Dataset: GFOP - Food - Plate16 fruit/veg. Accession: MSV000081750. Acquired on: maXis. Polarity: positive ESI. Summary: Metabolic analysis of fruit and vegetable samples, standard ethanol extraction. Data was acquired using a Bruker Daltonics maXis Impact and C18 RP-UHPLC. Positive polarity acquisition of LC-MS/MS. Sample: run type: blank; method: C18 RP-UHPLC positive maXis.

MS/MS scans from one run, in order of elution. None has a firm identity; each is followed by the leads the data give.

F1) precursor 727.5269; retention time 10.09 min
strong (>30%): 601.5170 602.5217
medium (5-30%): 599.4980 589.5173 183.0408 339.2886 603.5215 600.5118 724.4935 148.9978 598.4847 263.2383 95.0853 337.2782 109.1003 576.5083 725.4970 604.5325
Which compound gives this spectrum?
Tentatively CCCCCC=CCC=CCCCCCCCC(=O)OC(COC(=O)CCCCCCCC=CCCCCCCCC)COP(=O)(O)OCC or a related isomer (C41H75O8P, [M+H]+).
Structure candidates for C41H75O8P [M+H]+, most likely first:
  CCCCCC=CCC=CCCCCCCCC(=O)OC(COC(=O)CCCCCCCC=CCCCCCCCC)COP(=O)(O)OCC (0.60)
  CCCCCC=CCC=CCCCCCCCCCC(=O)OC(COC(=O)CCCCCCCC=CCCCCCC)COP(=O)(O)OCC (0.04)
  something else (0.36)
Peak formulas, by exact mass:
  95.0853 = C7H11+
  109.1003 = C8H13+
  183.0408 = C5H12O5P+
  339.2886 = C21H39O3+
  589.5173 = C38H69O4+ (C3H7O4P lost)
  600.5118 = C39H68O4+•
  601.5170 = C39H69O4+ (C2H7O4P lost)

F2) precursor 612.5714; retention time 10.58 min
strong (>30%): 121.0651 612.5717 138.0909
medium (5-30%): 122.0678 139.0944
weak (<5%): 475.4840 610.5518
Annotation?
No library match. Candidate ion formulas, none certain: C41H74NO2+ (score 0.81, explains 66%). Under C41H74NO2+: fragment formulas: 138.0909 C8H12NO+, 121.0651 C8H9O+.

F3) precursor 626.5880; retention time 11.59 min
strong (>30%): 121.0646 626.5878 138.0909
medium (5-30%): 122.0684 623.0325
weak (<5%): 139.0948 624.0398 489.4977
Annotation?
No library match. Candidate ion formulas, none certain: C42H76NO2+ (score 0.74, explains 57%). Under C42H76NO2+: assigned ions: 138.0909 C8H12NO+, 121.0646 C8H9O+.

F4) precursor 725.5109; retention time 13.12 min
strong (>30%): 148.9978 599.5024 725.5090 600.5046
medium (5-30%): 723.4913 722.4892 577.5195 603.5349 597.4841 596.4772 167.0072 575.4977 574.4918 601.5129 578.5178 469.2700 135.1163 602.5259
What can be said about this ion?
Ion C39H75NaO8P+, likely [M+Na]+ of C39H75O8P; structure open. Likely class: Glycerophospholipids.
Structure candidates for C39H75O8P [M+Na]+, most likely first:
  1-palmitoyl-2-oleoyl-glycero-3-phosphoethanol, CCCCCCCCC=CCCCCCCCC(=O)OC(COC(=O)CCCCCCCCCCCCCCC)COP(=O)(O)OCC (0.30)
  CCCCCCCCC=CCCCCCCCC(=O)OCC(COP(=O)(O)OCC)OC(=O)CCCCCCCCCCCCCCC (0.11)
  something else (0.59)
Peak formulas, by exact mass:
  135.1163 = C10H15+
  148.9978 = C2H7NaO4P+
  167.0072 = C2H9NaO5P+
  469.2700 = C23H43NaO6P+
  599.5024 = C37H68NaO4+ (C2H7O4P lost)
  601.5129 = C37H70NaO4+ (C2H5O4P lost)
  603.5349 = C37H72NaO4+ (C2H3O4P lost)
  725.5090 = C39H75NaO8P+ precursor
